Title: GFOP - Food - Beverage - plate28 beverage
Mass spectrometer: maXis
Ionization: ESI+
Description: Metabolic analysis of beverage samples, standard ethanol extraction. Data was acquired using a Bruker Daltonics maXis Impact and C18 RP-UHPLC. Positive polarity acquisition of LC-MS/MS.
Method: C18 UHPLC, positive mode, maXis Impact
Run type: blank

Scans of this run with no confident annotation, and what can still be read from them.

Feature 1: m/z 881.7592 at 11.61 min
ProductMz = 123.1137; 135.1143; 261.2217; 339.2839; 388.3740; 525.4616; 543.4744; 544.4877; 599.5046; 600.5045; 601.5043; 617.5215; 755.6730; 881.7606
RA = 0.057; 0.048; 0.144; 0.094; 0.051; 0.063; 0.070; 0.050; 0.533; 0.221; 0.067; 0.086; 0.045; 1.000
annotation = -; -; C18H29O+; -; -; -; -; -; C39H67O4+; -; -; -; -; precursor
Identity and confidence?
Tentative composition C57H101O6+. The call may need more than this one scan. Estimated probability 0.73.

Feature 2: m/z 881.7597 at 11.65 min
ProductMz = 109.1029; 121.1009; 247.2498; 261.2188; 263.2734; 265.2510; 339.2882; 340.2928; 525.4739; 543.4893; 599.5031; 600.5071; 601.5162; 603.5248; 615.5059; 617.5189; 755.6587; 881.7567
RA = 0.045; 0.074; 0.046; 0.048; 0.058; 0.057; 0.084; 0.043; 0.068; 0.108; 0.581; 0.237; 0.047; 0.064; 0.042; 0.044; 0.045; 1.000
annotation = -; C9H13+; -; -; C19H35+; -; C21H39O3+; -; -; -; C39H67O4+; -; -; -; -; -; -; precursor
Best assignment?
C57H101O6+; most likely C57H100O6 as [M+H]+. No structure assigned. Class: Glycerolipids. This scan alone may not settle the call. Estimated probability 0.89.

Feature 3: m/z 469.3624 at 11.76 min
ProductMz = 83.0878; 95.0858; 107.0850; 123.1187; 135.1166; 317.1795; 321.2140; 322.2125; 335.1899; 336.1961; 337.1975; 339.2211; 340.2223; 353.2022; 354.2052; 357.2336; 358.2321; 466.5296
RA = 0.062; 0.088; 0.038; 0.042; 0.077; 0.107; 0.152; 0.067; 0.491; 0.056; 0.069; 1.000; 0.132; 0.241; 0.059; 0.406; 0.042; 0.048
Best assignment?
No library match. No confident formula. Fragments with one fitting formula: 135.1166 C10H15+, 95.0858 C7H11+.

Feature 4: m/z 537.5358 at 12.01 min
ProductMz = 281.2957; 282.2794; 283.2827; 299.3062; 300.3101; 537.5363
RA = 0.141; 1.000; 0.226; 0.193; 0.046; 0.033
annotation = C18H37N2+; C18H36NO+; -; C18H39N2O+; -; precursor
Which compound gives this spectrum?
[M+H]+ of C34H68N2O2; a weak lead is N-[2-(hexadecanoylamino)ethyl]hexadecanamide, CCCCCCCCCCCCCCCC(=O)NCCNC(=O)CCCCCCCCCCCCCCC or something close to it. Class: Fatty Acyls. Estimated probability 0.68.
Candidates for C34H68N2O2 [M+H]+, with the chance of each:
N-[2-(hexadecanoylamino)ethyl]hexadecanamide, CCCCCCCCCCCCCCCC(=O)NCCNC(=O)CCCCCCCCCCCCCCC, p=0.68
something else, p=0.32

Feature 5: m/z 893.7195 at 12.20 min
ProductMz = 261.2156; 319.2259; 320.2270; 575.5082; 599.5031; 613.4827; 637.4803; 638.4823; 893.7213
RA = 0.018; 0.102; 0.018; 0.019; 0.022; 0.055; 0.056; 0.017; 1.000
annotation = -; C20H31O3+; -; -; -; -; C39H66NaO5+; -; precursor
What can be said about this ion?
Tentative composition C55H98NaO7+.

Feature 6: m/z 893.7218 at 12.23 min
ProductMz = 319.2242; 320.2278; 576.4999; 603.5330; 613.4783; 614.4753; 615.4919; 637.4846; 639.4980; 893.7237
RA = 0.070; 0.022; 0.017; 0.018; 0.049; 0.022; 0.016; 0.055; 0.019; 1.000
annotation = C18H32NaO3+; -; -; -; C37H66NaO5+; -; -; -; -; precursor
What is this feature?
Tentative composition C55H98NaO7+.

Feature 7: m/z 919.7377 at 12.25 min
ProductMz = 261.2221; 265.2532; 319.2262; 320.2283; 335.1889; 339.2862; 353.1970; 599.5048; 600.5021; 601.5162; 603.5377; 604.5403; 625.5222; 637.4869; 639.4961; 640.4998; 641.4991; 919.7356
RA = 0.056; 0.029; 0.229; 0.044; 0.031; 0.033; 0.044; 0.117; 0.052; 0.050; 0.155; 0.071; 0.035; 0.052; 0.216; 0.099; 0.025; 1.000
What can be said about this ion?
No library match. No confident formula.

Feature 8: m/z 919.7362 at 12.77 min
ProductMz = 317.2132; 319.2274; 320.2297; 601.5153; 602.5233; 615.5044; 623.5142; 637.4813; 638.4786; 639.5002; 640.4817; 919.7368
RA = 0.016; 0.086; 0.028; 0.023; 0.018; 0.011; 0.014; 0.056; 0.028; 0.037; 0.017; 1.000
annotation = -; C20H31O3+; -; C37H70NaO4+; -; -; -; -; -; C41H67O5+; -; precursor
Best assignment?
Tentative composition C57H100NaO7+.

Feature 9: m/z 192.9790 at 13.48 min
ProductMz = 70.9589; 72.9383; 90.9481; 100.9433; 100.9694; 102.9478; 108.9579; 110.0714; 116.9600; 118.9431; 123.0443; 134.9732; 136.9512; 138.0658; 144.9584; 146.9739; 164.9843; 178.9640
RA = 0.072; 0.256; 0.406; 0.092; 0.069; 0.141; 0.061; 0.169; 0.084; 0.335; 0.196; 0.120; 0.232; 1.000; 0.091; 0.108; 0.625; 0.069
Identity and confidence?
Reads as inorganic or metal-containing ion. Estimated probability 0.80.

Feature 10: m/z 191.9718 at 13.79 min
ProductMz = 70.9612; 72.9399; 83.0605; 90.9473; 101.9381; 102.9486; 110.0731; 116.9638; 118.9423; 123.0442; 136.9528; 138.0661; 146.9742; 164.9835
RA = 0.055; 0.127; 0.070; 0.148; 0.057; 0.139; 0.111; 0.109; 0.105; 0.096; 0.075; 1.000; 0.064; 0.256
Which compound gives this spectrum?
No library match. No confident formula.
